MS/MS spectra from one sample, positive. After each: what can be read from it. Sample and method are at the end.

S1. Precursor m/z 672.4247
89.0604 16
121.1021 11
133.0860 15
144.0748 9
147.1162 11 C11H15+
177.1119 12
188.0918 14 C8H14NO4+
220.0367 98 C7H11NO5P+
221.0408 19
268.0586 39
286.0708 54 C15H12NO5+
304.0799 100
311.2713 9 C23H35+
369.3512 23 C27H45+
373.2300 8
668.3786 12
669.3750 17
672.4236 74 precursor
Best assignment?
Ion formula probably C35H63NO9P+. Observed at 404 s.

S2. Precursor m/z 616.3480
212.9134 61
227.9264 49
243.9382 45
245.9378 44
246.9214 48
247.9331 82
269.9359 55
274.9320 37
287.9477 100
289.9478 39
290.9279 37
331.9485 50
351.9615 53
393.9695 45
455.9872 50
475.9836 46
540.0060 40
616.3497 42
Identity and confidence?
Ion formula probably C27H55NO12P+. A better scan would help confirm this. Some main peaks are unassigned, so the spectrum may be mixed. Observed at 346 s.

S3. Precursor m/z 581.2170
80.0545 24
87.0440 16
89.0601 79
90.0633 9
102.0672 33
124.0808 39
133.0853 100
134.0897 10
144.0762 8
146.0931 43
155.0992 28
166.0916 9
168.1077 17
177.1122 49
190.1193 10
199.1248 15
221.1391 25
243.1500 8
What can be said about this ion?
Low-mass fragments fit 144.0762 C5H10N3O2+, 89.0601 C4H9O2+, 87.0440 C4H7O2+. Possible markers: 89.0601 (polyethylene glycol unit). Observed at 276 s.

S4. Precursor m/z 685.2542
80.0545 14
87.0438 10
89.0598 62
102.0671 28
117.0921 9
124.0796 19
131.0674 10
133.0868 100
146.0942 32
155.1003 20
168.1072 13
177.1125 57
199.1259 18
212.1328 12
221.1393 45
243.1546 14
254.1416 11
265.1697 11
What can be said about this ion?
Low-mass fragments fit 89.0598 C4H9O2+, 87.0438 C4H7O2+. Possible markers: 89.0598 (polyethylene glycol unit). Observed at 276 s.

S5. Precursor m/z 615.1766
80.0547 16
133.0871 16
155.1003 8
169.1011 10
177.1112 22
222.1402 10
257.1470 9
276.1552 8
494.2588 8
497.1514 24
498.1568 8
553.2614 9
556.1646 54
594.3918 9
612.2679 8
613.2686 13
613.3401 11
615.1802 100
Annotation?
Low-mass fragments fit 169.1011 C13H13+. Observed at 299 s.

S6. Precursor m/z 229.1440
91.0531 7 C7H7+
121.1000 10 C9H13+
125.0596 17 C7H9O2+
131.0863 22
133.1026 18
147.1160 43 C11H15+ (CH6O4 lost)
150.0977 9
155.0655 7
165.1261 15 C11H17O+ (CH2O2 + H2O lost)
175.1110 7 C12H15O+ (3 H2O lost)
176.1178 11
185.0531 10
192.0230 7
193.0874 12
193.1225 100 C12H17O2+ (2 H2O lost)
211.1338 47
212.1374 13
229.1431 7 precursor
What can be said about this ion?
Likely formula C12H20O4 ([M+H]+, ion C12H21O4+). Observed at 288 s.

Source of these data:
Species: Homo sapiens
Acquired on: maXis impact HD
Extract: 90% ethanol-water
Method: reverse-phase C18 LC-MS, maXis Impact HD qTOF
Material: stool (fecal swab)
Project: American Gut Phase 1 - Metabolomics
Keywords: human, stool, fecal, metabolome
